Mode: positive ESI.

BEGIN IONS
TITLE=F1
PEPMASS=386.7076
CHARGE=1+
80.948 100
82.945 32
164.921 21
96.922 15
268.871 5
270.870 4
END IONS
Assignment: Likely inorganic or metal-containing ion. RT 0.7 min.

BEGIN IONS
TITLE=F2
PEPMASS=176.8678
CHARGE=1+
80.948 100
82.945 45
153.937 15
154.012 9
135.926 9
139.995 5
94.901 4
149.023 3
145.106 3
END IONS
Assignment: Likely inorganic or metal-containing ion. RT 0.7 min.

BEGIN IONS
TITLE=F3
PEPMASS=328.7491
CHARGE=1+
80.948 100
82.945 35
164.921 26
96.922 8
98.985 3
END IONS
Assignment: Likely inorganic or metal-containing ion. A better scan would help confirm this. RT 0.7 min.

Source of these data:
Source given for the study: environmental samples
Mass spectrometer: Q Exactive
Study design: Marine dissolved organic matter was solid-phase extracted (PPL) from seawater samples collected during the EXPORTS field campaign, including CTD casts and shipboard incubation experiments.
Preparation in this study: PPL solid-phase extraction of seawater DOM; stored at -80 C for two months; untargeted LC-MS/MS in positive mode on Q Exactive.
Setting: shipboard incubation experiment
Method: LC-MS/MS positive mode, Q Exactive
Material: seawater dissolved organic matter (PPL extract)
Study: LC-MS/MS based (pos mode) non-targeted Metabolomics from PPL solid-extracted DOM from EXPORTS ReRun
Keywords: dom, EXPORTS, Marine Metabolomics
